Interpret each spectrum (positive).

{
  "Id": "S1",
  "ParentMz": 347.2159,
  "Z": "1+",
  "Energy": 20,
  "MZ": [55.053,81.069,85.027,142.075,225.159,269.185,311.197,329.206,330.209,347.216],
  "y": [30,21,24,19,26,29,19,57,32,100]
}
C21H31O4+; most likely C21H30O4 as [M+H]+. No structure assigned. This scan alone may not settle the call. (p = 0.77). It comes off at 8.9 min.
Structure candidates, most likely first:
  CC12CCCC=C1CCC1C2C(=O)CC2(C)C1CCC2(O)C(=O)CO as [M+H]+, p=0.12
  Corticosterone, CC12CCC(=O)C=C1CCC1C2C(O)CC2(C)C(C(=O)CO)CCC12 as [M+H]+, p=0.09
  Tetrahydrocortisone, CC12CCC(O)CC1CCC1C2C(=O)CC2(C)C1CCC2(O)C(=O)CO as [M+H-H2O]+, p=0.03
  something else, p=0.76
Assigned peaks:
  55.053: C4H7+
  81.069: C6H9+
  85.027: C4H5O2+
  311.197: C21H27O2+
  329.206: C21H29O3+
  347.216: precursor

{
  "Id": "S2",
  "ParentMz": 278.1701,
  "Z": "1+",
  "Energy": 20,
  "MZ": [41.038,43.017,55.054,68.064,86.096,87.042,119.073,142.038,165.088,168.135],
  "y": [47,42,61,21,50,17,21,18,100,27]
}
Composition C16H24NO3+; not identified further. This scan alone may not settle the call. (p = 0.91). It comes off at 8.9 min.
Assigned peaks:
  41.038: C3H5+
  43.017: C2H3O+
  55.054: C4H7+
  86.096: C5H12N+
  87.042: C4H7O2+

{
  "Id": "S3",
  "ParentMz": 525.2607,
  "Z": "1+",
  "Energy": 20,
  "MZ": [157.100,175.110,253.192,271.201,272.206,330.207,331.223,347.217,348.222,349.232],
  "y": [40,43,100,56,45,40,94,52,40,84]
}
Ion formula probably C27H41O10+. This scan alone may not settle the call. (p = 0.80). It comes off at 8.9 min.
Structure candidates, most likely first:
  CC12CC(=O)C3C(CCC4CC(O)CCC43C)C1CCC2C(=O)COC1OC(C(=O)O)C(O)C(O)C1O as [M+H]+, p=0.07
  CC12CC(=O)C3C(CCC4CC(OC5OC(C(=O)O)C(O)C(O)C5O)CCC43C)C1CCC2C(=O)CO as [M+H]+, p=0.06
  Cortolone-3-glucuronide, CC12CC(OC3OC(C(=O)O)C(O)C(O)C3O)CCC1CCC1C2C(=O)CC2(C)C1CCC2(O)C(O)CO as [M+H-H2O]+, p=0.04
  something else, p=0.83
Assigned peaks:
  157.100: C12H13+
  175.110: C12H15O+
  253.192: C19H25+
  331.223: C21H31O3+
  347.217: C21H31O4+
  349.232: C21H33O4+

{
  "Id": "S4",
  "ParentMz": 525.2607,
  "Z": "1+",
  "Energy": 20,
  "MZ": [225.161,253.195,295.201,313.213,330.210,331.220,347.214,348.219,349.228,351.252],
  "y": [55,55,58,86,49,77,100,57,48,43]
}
Ion formula probably C27H41O10+. This scan alone may not settle the call. Much of the strong signal is not assigned to this ion. It comes off at 8.9 min.

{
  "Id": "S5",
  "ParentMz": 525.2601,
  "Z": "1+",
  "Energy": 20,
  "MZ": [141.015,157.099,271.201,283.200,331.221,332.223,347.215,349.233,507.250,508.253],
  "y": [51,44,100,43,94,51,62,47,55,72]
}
Ion formula probably C27H41O10+. This scan alone may not settle the call. Much of the strong signal is not assigned to this ion. It comes off at 9.0 min.

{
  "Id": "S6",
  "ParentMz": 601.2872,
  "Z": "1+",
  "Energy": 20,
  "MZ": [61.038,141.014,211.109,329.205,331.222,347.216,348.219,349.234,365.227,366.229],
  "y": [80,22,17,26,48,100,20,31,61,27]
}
Unknown. It comes off at 8.9 min.

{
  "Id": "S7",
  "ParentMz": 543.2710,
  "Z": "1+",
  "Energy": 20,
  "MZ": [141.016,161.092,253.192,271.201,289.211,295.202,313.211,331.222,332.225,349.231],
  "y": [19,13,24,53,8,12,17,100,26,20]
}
C27H43O11+; most likely C27H42O11 as [M+H]+. No structure assigned. Likely class: Steroids and steroid derivatives. (p = 0.90). It comes off at 8.9 min.
Structure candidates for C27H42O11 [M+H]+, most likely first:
  CC12CCC(OC3OC(C(=O)O)C(O)C(O)C3O)CC1CCC1C2C(=O)CC2(C)C1CCC2(O)C(O)CO, p=0.16
  Cortolone-3-glucuronide, CC12CC(OC3OC(C(=O)O)C(O)C(O)C3O)CCC1CCC1C2C(=O)CC2(C)C1CCC2(O)C(O)CO, p=0.07
  CC12CCC(O)CC1CCC1C2C(O)CC2(C)C1CCC2(O)C(=O)COC1OC(C(=O)O)C(O)C(O)C1O, p=0.04
  something else, p=0.73
Assigned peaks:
  141.016: C6H5O4+
  253.192: C19H25+
  271.201: C19H27O+
  295.202: C21H27O+
  313.211: C21H29O2+
  331.222: C21H31O3+
  349.231: C21H33O4+

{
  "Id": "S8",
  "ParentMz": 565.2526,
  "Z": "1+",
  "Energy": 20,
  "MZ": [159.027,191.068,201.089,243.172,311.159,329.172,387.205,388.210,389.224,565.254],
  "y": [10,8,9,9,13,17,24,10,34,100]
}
Ion formula probably C27H42NaO11+. This scan alone may not settle the call. (p = 0.69). It comes off at 8.9 min.
Assigned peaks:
  311.159: C18H24NaO3+
  389.224: C21H34NaO5+
  565.254: precursor

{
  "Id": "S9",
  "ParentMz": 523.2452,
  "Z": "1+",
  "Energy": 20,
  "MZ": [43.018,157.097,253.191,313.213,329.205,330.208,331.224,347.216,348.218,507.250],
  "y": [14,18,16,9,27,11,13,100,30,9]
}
Ion formula probably C27H39O10+. This scan alone may not settle the call. (p = 0.72). It comes off at 8.9 min.
Assigned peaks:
  43.018: C2H3O+
  253.191: C19H25+
  313.213: C21H29O2+
  331.224: C21H31O3+
  347.216: C21H31O4+

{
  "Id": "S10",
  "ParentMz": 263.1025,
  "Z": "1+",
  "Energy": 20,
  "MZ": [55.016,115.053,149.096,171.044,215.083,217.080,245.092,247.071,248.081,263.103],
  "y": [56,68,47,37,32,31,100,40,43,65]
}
Ion formula probably C18H15O2+. Another ion of the same compound would help confirm this. It comes off at 8.9 min.

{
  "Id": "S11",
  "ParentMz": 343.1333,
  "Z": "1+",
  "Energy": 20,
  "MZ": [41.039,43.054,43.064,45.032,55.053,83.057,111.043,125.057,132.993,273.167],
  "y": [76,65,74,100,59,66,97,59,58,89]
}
Ion formula probably C16H23O8+. This scan alone may not settle the call. Much of the strong signal is not assigned to this ion. It comes off at 9.0 min.

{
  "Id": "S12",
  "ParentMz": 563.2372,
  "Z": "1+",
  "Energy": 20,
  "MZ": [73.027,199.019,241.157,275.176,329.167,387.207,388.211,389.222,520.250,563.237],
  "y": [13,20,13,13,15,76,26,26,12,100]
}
Ion formula probably C27H40NaO11+. This scan alone may not settle the call. (p = 0.78). It comes off at 8.9 min.
Assigned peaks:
  73.027: C3H5O2+
  329.167: C18H26NaO4+
  563.237: precursor

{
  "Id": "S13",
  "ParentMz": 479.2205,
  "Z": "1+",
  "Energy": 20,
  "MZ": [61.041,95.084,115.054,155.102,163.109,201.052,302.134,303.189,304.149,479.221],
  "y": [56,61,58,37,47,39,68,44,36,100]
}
Ion formula probably C25H35O9+. This scan alone may not settle the call. (p = 0.80). It comes off at 8.9 min.
Assigned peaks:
  95.084: C7H11+
  115.054: C9H7+
  201.052: C12H9O3+
  479.221: precursor

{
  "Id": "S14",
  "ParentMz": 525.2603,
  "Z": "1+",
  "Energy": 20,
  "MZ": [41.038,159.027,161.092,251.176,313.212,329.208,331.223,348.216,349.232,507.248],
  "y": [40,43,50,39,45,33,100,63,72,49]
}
Ion formula probably C27H41O10+. This scan alone may not settle the call. (p = 0.80). It comes off at 8.9 min.
Structure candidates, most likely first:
  CC12CC(=O)C3C(CCC4CC(O)CCC43C)C1CCC2C(=O)COC1OC(C(=O)O)C(O)C(O)C1O as [M+H]+, p=0.07
  CC12CC(=O)C3C(CCC4CC(OC5OC(C(=O)O)C(O)C(O)C5O)CCC43C)C1CCC2C(=O)CO as [M+H]+, p=0.06
  Cortolone-3-glucuronide, CC12CC(OC3OC(C(=O)O)C(O)C(O)C3O)CCC1CCC1C2C(=O)CC2(C)C1CCC2(O)C(O)CO as [M+H-H2O]+, p=0.04
  something else, p=0.83
Assigned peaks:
  41.038: C3H5+
  159.027: C6H7O5+
  251.176: C19H23+
  313.212: C21H29O2+
  329.208: C21H29O3+
  331.223: C21H31O3+
  349.232: C21H33O4+

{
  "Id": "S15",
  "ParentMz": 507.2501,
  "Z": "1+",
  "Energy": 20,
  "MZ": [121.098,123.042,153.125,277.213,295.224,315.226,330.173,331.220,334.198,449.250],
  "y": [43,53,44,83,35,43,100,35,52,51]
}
Precursor loses C6H8O6 to 331.220. Tentative formulas, best first: C26H39N2O6S+ (score 0.20, explains 96%). It comes off at 8.9 min.

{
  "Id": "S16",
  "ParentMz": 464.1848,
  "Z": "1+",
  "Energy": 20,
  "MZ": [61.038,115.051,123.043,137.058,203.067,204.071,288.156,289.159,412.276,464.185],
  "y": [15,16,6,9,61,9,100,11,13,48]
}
C23H30NO9+; most likely C23H29NO9 as [M+H]+. No structure assigned. Likely class: Organooxygen compounds. This scan alone may not settle the call. (p = 0.90). It comes off at 8.9 min.
Structure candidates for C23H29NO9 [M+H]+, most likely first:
  COc1cc(C=CC=CC(=O)N2CCCCC2)ccc1OC1OC(C(=O)O)C(O)C(O)C1O (in silico), p=0.19
  COc1ccc(C=CC=CC(=O)N2CCCCC2)cc1OC1OC(C(=O)O)C(O)C(O)C1O (in silico), p=0.03
  something else, p=0.78
Assigned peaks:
  123.043: C7H7O2+
  137.058: C8H9O2+
  203.067: C12H11O3+
  288.156: C17H22NO3+
  464.185: precursor

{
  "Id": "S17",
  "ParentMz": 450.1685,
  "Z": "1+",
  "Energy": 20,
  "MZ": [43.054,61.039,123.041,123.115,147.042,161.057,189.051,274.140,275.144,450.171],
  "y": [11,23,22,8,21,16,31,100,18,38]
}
Ion formula probably C22H28NO9+. This scan alone may not settle the call. (p = 0.78). It comes off at 8.9 min.
Assigned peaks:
  43.054: C3H7+
  123.115: C9H15+
  147.042: C9H7O2+
  161.057: C10H9O2+
  189.051: C11H9O3+
  450.171: precursor

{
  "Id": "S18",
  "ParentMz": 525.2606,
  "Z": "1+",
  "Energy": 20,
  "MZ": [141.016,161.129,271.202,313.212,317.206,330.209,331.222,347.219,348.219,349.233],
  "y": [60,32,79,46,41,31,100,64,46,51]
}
Ion formula probably C27H41O10+. This scan alone may not settle the call. (p = 0.80). It comes off at 8.9 min.
Structure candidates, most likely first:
  CC12CC(=O)C3C(CCC4CC(OC5OC(C(=O)O)C(O)C(O)C5O)CCC43C)C1CCC2C(=O)CO as [M+H]+, p=0.06
  Cortolone-3-glucuronide, CC12CC(OC3OC(C(=O)O)C(O)C(O)C3O)CCC1CCC1C2C(=O)CC2(C)C1CCC2(O)C(O)CO as [M+H-H2O]+, p=0.05
  something else, p=0.89
Assigned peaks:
  141.016: C6H5O4+
  271.202: C19H27O+
  313.212: C21H29O2+
  317.206: C20H29O3+
  331.222: C21H31O3+
  347.219: C21H31O4+
  349.233: C21H33O4+

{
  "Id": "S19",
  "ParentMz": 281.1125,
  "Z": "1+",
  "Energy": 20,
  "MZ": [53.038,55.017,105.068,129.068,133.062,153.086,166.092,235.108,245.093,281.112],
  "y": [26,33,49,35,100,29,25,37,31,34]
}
Composition C18H17O3+; not identified further. This scan alone may not settle the call. (p = 0.96). It comes off at 8.9 min.
Assigned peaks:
  53.038: C4H5+
  55.017: C3H3O+
  105.068: C8H9+
  129.068: C10H9+
  235.108: C17H15O+
  245.093: C18H13O+

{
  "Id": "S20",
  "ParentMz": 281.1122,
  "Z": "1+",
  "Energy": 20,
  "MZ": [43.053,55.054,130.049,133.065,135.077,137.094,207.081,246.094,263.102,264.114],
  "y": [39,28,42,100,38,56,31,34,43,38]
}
Ion formula probably C18H17O3+. This scan alone may not settle the call. It comes off at 8.9 min.

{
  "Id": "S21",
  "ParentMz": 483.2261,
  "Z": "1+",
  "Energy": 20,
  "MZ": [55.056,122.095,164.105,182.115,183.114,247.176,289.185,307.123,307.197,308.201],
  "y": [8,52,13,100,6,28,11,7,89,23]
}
Precursor loses C6H8O6 to 307.197. Fragments with one fitting formula: 55.056 C4H7+. Tentative formulas, best first: C18H35N4O11+ (score 0.08, explains 94%). It comes off at 8.9 min.

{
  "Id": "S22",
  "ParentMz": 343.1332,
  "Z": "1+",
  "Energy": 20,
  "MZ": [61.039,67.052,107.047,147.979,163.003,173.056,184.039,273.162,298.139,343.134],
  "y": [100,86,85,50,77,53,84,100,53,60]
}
Ion formula probably C16H23O8+. This scan alone may not settle the call. Much of the strong signal is not assigned to this ion. It comes off at 8.9 min.

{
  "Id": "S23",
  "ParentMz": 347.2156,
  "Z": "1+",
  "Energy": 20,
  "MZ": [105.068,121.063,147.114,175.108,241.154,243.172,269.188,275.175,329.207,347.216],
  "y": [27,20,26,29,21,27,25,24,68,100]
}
C21H31O4+; most likely C21H30O4 as [M+H]+. No structure assigned. This scan alone may not settle the call. (p = 0.77). It comes off at 8.9 min.
Structure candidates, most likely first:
  CC12CCCC=C1CCC1C2C(=O)CC2(C)C1CCC2(O)C(=O)CO as [M+H]+, p=0.12
  Corticosterone, CC12CCC(=O)C=C1CCC1C2C(O)CC2(C)C(C(=O)CO)CCC12 as [M+H]+, p=0.09
  Tetrahydrocortisone, CC12CCC(O)CC1CCC1C2C(=O)CC2(C)C1CCC2(O)C(=O)CO as [M+H-H2O]+, p=0.03
  something else, p=0.76
Assigned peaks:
  105.068: C8H9+
  121.063: C8H9O+
  243.172: C17H23O+
  269.188: C19H25O+
  275.175: C21H23+
  329.207: C21H29O3+
  347.216: precursor

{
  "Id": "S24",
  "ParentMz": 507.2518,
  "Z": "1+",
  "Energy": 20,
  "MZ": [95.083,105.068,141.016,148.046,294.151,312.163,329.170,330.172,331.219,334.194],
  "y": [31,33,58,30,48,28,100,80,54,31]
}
Precursor loses C6H8O6 to 331.219. It comes off at 8.9 min.

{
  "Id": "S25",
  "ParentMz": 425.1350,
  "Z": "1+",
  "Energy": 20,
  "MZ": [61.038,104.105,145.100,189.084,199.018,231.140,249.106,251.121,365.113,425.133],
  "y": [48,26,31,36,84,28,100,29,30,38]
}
Ion formula probably C18H26NaO10+. This scan alone may not settle the call. It comes off at 8.9 min.

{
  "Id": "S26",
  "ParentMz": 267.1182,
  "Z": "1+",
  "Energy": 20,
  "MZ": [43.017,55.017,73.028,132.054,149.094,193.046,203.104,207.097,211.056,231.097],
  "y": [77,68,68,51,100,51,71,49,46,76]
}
Ion formula probably C14H19O5+. This scan alone may not settle the call. It comes off at 9.0 min.

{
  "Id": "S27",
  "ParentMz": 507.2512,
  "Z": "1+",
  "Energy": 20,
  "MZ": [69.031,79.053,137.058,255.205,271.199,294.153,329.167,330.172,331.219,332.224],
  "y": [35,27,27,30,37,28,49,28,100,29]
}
Precursor loses C6H8O6 to 331.219. It comes off at 8.9 min.

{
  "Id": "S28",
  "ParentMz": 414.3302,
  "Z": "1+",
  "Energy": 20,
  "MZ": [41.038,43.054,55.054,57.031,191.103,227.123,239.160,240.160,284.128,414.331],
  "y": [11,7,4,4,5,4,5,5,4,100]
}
Fragments with one fitting formula: 55.054 C4H7+, 43.054 C3H7+, 41.038 C3H5+. Tentative formulas, best first: C22H44N3O4+ (score 0.18, explains 73%). It comes off at 8.9 min.

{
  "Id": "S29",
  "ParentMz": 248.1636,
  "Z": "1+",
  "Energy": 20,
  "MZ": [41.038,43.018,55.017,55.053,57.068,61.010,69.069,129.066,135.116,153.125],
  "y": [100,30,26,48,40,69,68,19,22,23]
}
Ion formula probably C12H26NO2S+. (p = 0.61). It comes off at 8.9 min.
Assigned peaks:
  41.038: C3H5+
  43.018: C2H3O+
  55.017: C3H3O+
  55.053: C4H7+
  57.068: C4H9+
  61.010: C2H5S+
  69.069: C5H9+
  135.116: C10H15+
  153.125: C10H17O+

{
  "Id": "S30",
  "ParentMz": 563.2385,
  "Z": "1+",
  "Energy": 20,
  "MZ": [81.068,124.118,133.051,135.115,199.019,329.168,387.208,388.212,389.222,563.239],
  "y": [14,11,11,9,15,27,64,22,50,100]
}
Ion formula probably C27H40NaO11+. This scan alone may not settle the call. (p = 0.80). It comes off at 8.9 min.
Assigned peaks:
  329.168: C18H26NaO4+
  387.208: C21H32NaO5+
  563.239: precursor

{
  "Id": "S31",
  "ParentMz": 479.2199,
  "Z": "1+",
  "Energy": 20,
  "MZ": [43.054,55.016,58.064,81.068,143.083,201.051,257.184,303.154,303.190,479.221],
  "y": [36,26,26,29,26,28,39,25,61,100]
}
Ion formula probably C25H35O9+. This scan alone may not settle the call. It comes off at 8.9 min.

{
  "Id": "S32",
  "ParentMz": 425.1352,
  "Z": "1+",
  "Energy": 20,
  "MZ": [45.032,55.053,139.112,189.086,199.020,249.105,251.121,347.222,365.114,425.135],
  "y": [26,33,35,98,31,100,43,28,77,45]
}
Ion formula probably C18H26NaO10+. This scan alone may not settle the call. (p = 0.78). It comes off at 8.9 min.
Assigned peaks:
  45.032: C2H5O+
  55.053: C4H7+
  139.112: C9H15O+
  189.086: C10H14NaO2+
  199.020: C6H8NaO6+
  425.135: precursor

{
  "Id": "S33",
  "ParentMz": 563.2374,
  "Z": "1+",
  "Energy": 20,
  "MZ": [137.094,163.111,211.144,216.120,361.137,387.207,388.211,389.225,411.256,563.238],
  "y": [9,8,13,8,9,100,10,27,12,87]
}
Ion formula probably C27H40NaO11+. This scan alone may not settle the call. It comes off at 8.9 min.

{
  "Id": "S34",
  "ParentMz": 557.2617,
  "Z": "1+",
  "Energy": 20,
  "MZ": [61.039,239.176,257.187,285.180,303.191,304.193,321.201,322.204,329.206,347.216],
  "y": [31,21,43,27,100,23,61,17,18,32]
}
Unassigned. It comes off at 8.9 min.

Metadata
Species: Homo sapiens
MS platform: Bruker TIMS tof MS
Study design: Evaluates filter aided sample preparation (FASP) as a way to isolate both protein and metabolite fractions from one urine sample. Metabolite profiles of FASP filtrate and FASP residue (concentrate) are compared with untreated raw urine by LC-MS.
Sample metadata: extract: untreated raw urine; material: urine; factor: Metabolite peak Area; sample source: Urine
Data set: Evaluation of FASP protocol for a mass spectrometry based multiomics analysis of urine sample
